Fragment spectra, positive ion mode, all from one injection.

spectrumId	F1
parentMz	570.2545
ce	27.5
85.0290 → 10 "C4H5O2+"
91.0548 → 6 "C7H7+"
107.0494 → 8 "C7H7O+"
121.0652 → 10 "C8H9O+"
129.0699 → 9 "C10H9+"
131.0856 → 5 "C10H11+"
137.0598 → 6 "C8H9O2+"
151.0756 → 8 "C9H11O2+"
157.0649 → 10 "C11H9O+"
161.0598 → 11 "C10H9O2+"
161.0960 → 6 "C11H13O+"
163.0749 → 8 "C10H11O2+"
167.0704 → 33 "C9H11O3+"
174.0678 → 7
175.0753 → 7 "C11H11O2+"
181.0860 → 32 "C10H13O3+"
189.0909 → 35 "C12H13O2+"
207.1014 → 5 "C12H15O3+"
219.1015 → 25 "C13H15O3+"
247.0947 → 5
257.1170 → 6 "C16H17O3+"
285.1120 → 11 "C17H17O4+"
315.1220 → 8
317.1388 → 13 "C18H21O5+"
343.1546 → 21 "C20H23O5+"
361.1644 → 100 "C20H25O6+"
362.1699 → 9
409.1464 → 9
[M+NH4]+ of C27H36O12; a weak lead is COc1cc(C2Oc3c(OC)cc(CCCO)cc3C2COC2OC(CO)C(O)C(O)C2O)cc(OC)c1O or something close to it. (p = 0.52).
Chance of each structure for C27H36O12 [M+NH4]+: COc1cc(C2Oc3c(OC)cc(CCCO)cc3C2COC2OC(CO)C(O)C(O)C2O)cc(OC)c1O 29%; other 71%

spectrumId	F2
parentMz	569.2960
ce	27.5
81.0705 → 21 "C6H9+"
91.0549 → 14 "C7H7+"
95.0499 → 21 "C6H7O+"
105.0702 → 17 "C8H9+"
109.0653 → 23 "C7H9O+"
119.0857 → 21 "C9H11+"
131.0855 → 12 "C10H11+"
133.1012 → 20 "C10H13+"
137.0598 → 29 "C8H9O2+"
143.0858 → 18 "C11H11+"
145.1007 → 11 "C11H13+"
147.0805 → 38 "C10H11O+"
157.1011 → 12 "C12H13+"
161.0961 → 26 "C11H13O+"
169.1015 → 12 "C13H13+"
171.1166 → 12 "C13H15+"
189.0909 → 17 "C12H13O2+"
193.0861 → 11 "C11H13O3+"
207.1015 → 100 "C12H15O3+"
211.0967 → 18 "C11H15O4+"
227.1432 → 14 "C16H19O+"
373.1652 → 13
421.2374 → 80 "C27H33O4+"
422.2428 → 11
439.2481 → 70 "C27H35O5+"
457.2577 → 12
497.2544 → 24 "C29H37O7+ (loss of H8O4)"
515.2661 → 12 "C29H39O8+ (loss of 3 H2O)"
Ion formula probably C29H45O11+. (p = 0.84).
Chance of each structure: Sarmentoloside, CC1OC(OC2CCC3(CO)C4C(O)CC5(C)C(C6=CC(=O)OC6)CCC5(O)C4CCC3(O)C2)C(O)C(O)C1O as [M+H]+ 18%; Dihydroouabain, CC1OC(OC2CC(O)C3(CO)C4C(O)CC5(C)C(C6COC(=O)C6)CCC5(O)C4CCC3(O)C2)C(O)C(O)C1O as [M+H-H2O]+ 14%; CC1OC(OC2CC(O)C3(C)C4C(O)CC5(C)C(C6=CC(=O)OC6)CCC5(O)C4CCC3(O)C2)C(O)C(O)C1O as [M+H]+ 9%; CC1OC(OC2CCC3(CO)C4CC(O)C5(C)C(C6=CC(=O)OC6)CCC5(O)C4CCC3(O)C2)C(O)C(O)C1O as [M+H]+ 6%; other 53%

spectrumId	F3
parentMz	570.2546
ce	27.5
85.0292 → 10 "C4H5O2+"
91.0548 → 6 "C7H7+"
107.0495 → 10 "C7H7O+"
121.0649 → 8 "C8H9O+"
129.0699 → 5 "C10H9+"
131.0491 → 6 "C9H7O+"
137.0602 → 9 "C8H9O2+"
151.0755 → 5 "C9H11O2+"
157.0648 → 6 "C11H9O+"
161.0596 → 12 "C10H9O2+"
163.0756 → 8 "C10H11O2+"
167.0706 → 29 "C9H11O3+"
175.0755 → 6 "C11H11O2+"
177.0912 → 6 "C11H13O2+"
181.0859 → 26 "C10H13O3+"
189.0911 → 20 "C12H13O2+"
205.0858 → 5 "C12H13O3+"
207.1013 → 6 "C12H15O3+"
225.0908 → 6 "C15H13O2+"
257.1185 → 7 "C16H17O3+"
283.0960 → 6 "C17H15O4+"
285.1119 → 9 "C17H17O4+"
315.1230 → 6 "C18H19O5+"
317.1368 → 9
343.1537 → 13 "C20H23O5+"
361.1644 → 100 "C20H25O6+"
362.1675 → 8
373.1638 → 5
[M+NH4]+ of C27H36O12; a weak lead is COc1cc(C2Oc3c(OC)cc(CCCO)cc3C2COC2OC(CO)C(O)C(O)C2O)cc(OC)c1O or something close to it. (p = 0.52).
Chance of each structure for C27H36O12 [M+NH4]+: COc1cc(C2Oc3c(OC)cc(CCCO)cc3C2COC2OC(CO)C(O)C(O)C2O)cc(OC)c1O 29%; other 71%

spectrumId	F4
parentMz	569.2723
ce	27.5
367.1881 → 25 "C21H28NaO4+"
368.1918 → 2
389.2088 → 9 "C24H30NaO3+"
405.2386 → 2
407.2195 → 50 "C24H32NaO4+"
408.2226 → 5
423.2504 → 3 "C25H36NaO4+"
447.2504 → 5 "C27H36NaO4+"
465.2611 → 12 "C27H38NaO5+"
483.2725 → 6 "C27H40NaO6+ (loss of C3H2O3)"
525.2822 → 16 "C29H42NaO7+ (loss of CO2)"
526.2859 → 2
569.2721 → 100 "precursor"
Ion formula probably C30H42NaO9+. (p = 0.84).

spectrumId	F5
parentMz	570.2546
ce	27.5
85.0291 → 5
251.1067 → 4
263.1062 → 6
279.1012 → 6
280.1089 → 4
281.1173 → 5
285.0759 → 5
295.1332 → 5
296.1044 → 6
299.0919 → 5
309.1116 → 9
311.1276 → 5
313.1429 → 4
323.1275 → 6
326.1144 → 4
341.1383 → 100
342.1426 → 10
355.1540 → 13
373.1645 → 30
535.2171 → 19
Likely formula C27H36O12 ([M+NH4]+, ion C27H40NO12+). Much of the strong signal is not assigned to this ion.

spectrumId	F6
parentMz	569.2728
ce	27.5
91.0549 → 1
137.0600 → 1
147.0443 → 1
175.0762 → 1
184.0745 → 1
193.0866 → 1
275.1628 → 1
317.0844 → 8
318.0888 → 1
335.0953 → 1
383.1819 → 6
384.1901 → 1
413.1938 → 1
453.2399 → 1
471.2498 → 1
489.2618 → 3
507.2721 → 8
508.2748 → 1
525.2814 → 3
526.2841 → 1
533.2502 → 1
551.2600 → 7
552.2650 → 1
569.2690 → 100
Small ions: 137.0600 C8H9O2+, 91.0549 C7H7+.

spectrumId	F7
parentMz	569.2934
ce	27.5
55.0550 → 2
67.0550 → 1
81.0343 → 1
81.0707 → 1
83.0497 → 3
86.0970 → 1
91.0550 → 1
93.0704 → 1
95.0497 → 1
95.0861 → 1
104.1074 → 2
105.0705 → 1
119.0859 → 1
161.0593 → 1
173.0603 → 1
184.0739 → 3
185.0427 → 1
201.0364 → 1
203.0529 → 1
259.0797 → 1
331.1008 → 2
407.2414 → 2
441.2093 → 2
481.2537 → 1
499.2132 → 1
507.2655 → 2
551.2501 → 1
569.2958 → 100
Mass differences fit C6H10O5 to 407.2414. Small ions: 119.0859 C9H11+, 105.0705 C8H9+, 104.1074 C5H14NO+, 95.0861 C7H11+, 95.0497 C6H7O+, 93.0704 C7H9+, 86.0970 C5H12N+, 83.0497 C5H7O+. Often a marker: 104.1074 (choline); isomers are possible.

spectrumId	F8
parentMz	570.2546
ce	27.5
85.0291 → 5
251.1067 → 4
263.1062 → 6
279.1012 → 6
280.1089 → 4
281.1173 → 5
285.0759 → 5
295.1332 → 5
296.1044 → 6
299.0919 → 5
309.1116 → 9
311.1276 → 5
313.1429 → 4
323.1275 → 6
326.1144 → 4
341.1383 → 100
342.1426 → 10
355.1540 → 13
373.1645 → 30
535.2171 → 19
Likely formula C27H36O12 ([M+NH4]+, ion C27H40NO12+). Much of the strong signal is not assigned to this ion.

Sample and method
Study organism: Schisandra chinensis
Instrument: Q Exactive
Study: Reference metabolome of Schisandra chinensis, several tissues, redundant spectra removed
